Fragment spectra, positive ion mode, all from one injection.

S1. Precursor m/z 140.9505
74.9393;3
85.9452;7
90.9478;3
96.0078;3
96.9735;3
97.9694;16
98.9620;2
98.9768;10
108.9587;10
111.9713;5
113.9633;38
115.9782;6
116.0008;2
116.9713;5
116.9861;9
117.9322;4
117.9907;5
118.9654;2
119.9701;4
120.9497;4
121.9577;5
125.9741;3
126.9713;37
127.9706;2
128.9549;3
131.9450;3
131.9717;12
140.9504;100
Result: Likely inorganic or metal-containing ion. Confidence 0.80. It comes off at 886 s.

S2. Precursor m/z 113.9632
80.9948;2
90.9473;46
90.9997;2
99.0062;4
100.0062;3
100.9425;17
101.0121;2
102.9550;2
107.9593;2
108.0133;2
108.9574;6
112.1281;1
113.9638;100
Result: Likely inorganic or metal-containing ion. Confidence 0.80. It comes off at 887 s.

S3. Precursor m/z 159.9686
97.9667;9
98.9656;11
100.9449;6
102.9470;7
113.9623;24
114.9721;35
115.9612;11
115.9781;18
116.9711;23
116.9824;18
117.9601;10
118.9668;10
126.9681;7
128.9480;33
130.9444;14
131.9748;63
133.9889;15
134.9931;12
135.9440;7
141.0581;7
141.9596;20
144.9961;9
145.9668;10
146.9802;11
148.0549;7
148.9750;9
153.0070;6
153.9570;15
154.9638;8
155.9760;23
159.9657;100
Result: Likely inorganic or metal-containing ion. Confidence 0.65. It comes off at 887 s.

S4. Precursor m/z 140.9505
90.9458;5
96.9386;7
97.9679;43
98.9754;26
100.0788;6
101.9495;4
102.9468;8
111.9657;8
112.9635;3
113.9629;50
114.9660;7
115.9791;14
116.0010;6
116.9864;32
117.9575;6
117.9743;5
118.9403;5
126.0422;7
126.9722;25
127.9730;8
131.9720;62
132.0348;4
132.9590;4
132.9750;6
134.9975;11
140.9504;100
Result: Likely inorganic or metal-containing ion. Confidence 0.80. It comes off at 888 s.

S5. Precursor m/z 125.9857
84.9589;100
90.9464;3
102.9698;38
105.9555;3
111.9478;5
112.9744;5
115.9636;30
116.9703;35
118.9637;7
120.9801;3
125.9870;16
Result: Likely inorganic or metal-containing ion. Confidence 0.80. It comes off at 888 s.

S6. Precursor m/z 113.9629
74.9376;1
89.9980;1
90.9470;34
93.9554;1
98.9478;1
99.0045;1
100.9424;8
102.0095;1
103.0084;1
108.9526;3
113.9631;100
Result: Likely inorganic or metal-containing ion. Confidence 0.80. It comes off at 888 s.

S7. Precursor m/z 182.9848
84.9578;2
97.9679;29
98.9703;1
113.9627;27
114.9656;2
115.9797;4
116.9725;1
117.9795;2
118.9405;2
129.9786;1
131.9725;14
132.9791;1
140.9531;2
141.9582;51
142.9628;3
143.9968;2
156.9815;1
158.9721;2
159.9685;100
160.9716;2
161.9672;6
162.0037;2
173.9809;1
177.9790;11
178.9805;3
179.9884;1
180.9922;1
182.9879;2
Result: Likely inorganic or metal-containing ion. Confidence 0.80. It comes off at 888 s.

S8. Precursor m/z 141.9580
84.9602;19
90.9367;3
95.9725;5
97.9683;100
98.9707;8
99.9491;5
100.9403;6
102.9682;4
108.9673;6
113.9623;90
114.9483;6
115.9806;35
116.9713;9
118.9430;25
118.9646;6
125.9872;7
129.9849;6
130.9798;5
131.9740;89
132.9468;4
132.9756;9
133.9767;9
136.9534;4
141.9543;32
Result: Likely inorganic or metal-containing ion. Confidence 0.80. It comes off at 888 s.

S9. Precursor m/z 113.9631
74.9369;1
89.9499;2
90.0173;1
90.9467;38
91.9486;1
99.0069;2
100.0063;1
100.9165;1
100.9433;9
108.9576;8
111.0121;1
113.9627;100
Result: Likely inorganic or metal-containing ion. Confidence 0.80. It comes off at 889 s.

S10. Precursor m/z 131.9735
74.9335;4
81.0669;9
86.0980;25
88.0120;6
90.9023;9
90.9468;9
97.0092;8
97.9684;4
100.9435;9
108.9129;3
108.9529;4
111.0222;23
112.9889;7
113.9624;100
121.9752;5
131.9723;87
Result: Likely inorganic or metal-containing ion. Confidence 0.80. It comes off at 889 s.

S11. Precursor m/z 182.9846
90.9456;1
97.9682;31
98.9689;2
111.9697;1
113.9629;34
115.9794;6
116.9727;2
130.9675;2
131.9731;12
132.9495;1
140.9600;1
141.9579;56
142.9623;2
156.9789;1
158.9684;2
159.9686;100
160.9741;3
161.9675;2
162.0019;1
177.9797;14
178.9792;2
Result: Likely inorganic or metal-containing ion. Confidence 0.80. It comes off at 890 s.

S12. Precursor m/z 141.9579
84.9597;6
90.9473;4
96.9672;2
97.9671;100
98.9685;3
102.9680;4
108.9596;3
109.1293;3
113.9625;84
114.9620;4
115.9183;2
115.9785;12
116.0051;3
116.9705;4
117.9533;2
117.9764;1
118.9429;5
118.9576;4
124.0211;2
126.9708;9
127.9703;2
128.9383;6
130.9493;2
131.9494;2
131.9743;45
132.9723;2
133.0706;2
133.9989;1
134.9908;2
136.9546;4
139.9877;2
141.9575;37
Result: Likely inorganic or metal-containing ion. Confidence 0.80. It comes off at 890 s.

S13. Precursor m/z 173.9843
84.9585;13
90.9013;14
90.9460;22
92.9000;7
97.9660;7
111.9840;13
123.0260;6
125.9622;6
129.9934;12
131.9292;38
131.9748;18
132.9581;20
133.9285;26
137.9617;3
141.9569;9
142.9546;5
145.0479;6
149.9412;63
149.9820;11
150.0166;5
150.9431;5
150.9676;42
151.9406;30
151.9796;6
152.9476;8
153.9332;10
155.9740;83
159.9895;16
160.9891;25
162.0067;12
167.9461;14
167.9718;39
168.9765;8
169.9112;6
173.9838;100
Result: Likely inorganic or metal-containing ion. Confidence 0.80. It comes off at 890 s.

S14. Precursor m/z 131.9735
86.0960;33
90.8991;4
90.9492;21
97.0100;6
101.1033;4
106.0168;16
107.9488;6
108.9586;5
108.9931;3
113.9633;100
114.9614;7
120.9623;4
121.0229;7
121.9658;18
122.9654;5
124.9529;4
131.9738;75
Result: Likely inorganic or metal-containing ion. Confidence 0.80. It comes off at 890 s.

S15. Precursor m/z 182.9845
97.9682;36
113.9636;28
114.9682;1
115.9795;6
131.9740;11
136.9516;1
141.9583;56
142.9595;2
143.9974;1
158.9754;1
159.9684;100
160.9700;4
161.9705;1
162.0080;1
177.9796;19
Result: Likely inorganic or metal-containing ion. Confidence 0.80. It comes off at 890 s.

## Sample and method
Species: Mus musculus
Acquired on: maXis
Run details: health: autism spectrum disorder model
Data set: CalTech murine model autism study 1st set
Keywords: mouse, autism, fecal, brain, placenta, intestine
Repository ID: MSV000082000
